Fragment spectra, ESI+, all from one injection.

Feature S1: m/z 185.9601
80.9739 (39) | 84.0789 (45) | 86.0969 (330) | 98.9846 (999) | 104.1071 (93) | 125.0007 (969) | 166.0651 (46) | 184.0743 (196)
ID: No confident match or formula. Elutes at 30 s.

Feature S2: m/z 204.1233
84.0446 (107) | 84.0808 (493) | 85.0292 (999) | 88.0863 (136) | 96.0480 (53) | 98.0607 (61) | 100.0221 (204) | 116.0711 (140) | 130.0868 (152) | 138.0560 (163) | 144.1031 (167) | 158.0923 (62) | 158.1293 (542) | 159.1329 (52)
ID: Ion formula C9H18NO4+; adduct and structure open. This scan alone may not settle the call. Elutes at 35 s.
Fragment ions: 144.1031 = C7H14NO2+ loss of C2H4O2 | 138.0560 = C7H8NO2+ loss of C2H10O2 | 130.0868 = C6H12NO2+ loss of C3H6O2 | 116.0711 = C5H10NO2+ loss of C4H8O2 | 98.0607 = C5H8NO+ | 85.0292 = C4H5O2+ | 84.0808 = C5H10N+ | 84.0446 = C4H6NO+

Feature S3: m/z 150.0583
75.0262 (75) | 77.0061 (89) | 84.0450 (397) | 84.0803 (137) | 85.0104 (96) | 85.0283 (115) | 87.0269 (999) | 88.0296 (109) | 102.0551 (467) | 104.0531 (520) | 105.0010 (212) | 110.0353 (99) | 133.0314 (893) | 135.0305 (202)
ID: Tentatively Methionine, CSCCC(N)C(=O)O (C5H11NO2S, [M+H]+). Class: Carboxylic acids and derivatives. Elutes at 44 s.
Fragment ions: 133.0314 = C5H9O2S+ loss of NH3 | 105.0010 = C3H5O2S+ loss of C2H7N | 104.0531 = C4H10NS+ loss of CH2O2 | 102.0551 = C4H8NO2+ loss of CH4S | 87.0269 = C4H7S+ loss of CH5NO2 | 85.0283 = C4H5O2+ loss of CH7NS | 85.0104 = C4H5S+ loss of CH7NO2 | 84.0803 = C5H10N+ loss of H2O2S | 84.0450 = C4H6NO+ loss of CH6OS | 77.0061 = C2H5OS+ loss of C3H7NO | 75.0262 = C3H7S+ loss of C2H5NO2
Candidates for C5H11NO2S [M+H]+, with the chance of each: 0.62 Methionine, CSCCC(N)C(=O)O | 0.38 other

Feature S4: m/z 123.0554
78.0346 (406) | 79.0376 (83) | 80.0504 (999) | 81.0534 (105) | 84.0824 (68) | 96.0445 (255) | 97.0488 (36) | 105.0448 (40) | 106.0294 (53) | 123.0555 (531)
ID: Tentatively Nicotinamide, NC(=O)c1cccnc1 (C6H6N2O, [M+H]+). This spectrum alone may not be enough to confirm it. Elutes at 47 s.
Fragment ions: 123.0555 = precursor | 106.0294 = C6H4NO+ loss of NH3 | 105.0448 = C6H5N2+ loss of H2O | 96.0445 = C5H6NO+ loss of HCN | 80.0504 = C5H6N+ loss of HNCO | 78.0346 = C5H4N+ loss of CH3NO
Candidates for C6H6N2O [M+H]+, with the chance of each: 0.67 Nicotinamide, NC(=O)c1cccnc1 | 0.33 other

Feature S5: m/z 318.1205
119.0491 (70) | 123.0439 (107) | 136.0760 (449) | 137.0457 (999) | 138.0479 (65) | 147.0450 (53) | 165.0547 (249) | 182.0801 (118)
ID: Fragments with one fitting formula: 137.0457 C5H5N4O+, 136.0760 C8H10NO+, 123.0439 C7H7O2+. Possible markers: 136.0760 (tyrosine immonium). Elutes at 53 s.

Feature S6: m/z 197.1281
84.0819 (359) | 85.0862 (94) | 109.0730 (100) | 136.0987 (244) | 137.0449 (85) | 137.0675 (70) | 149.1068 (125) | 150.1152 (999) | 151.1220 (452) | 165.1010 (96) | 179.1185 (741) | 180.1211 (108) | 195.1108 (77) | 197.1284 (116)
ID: Tentative composition C10H17N2O2+. This spectrum alone may not be enough to confirm it. Elutes at 58 s.
Fragment ions: 197.1284 = precursor | 179.1185 = C10H15N2O+ loss of H2O | 150.1152 = C9H14N2+• | 149.1068 = C9H13N2+ loss of CH4O2 | 84.0819 = C5H10N+

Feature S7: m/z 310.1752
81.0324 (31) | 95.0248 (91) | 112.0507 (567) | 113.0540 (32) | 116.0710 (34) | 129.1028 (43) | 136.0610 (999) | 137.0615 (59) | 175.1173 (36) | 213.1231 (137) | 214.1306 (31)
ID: Fragments with one fitting formula: 112.0507 C4H6N3O+. Ranked ion formulas (unconfirmed): C15H24N3O4+ (70% of fragment height). Elutes at 76 s.

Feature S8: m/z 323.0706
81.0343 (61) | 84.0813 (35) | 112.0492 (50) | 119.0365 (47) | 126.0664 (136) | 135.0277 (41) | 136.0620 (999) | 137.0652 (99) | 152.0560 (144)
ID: Fragments with one fitting formula: 136.0620 C5H6N5+. Possible markers: 136.0620 (protonated adenine). Elutes at 86 s.

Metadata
Sample origin: Kyphosus hawaiiensis
Mass spectrometer: maXis
Preparation in this study: Gut section extracts analysed by untargeted LC-MS/MS on a maXis qTOF instrument; extraction blanks included.
Study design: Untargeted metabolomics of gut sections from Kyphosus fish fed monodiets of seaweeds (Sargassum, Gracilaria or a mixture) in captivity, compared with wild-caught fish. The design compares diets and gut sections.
This injection: material: pyloric caeca; treatment: mixed Sargassum and Gracilaria diet; setting: farmed
Study: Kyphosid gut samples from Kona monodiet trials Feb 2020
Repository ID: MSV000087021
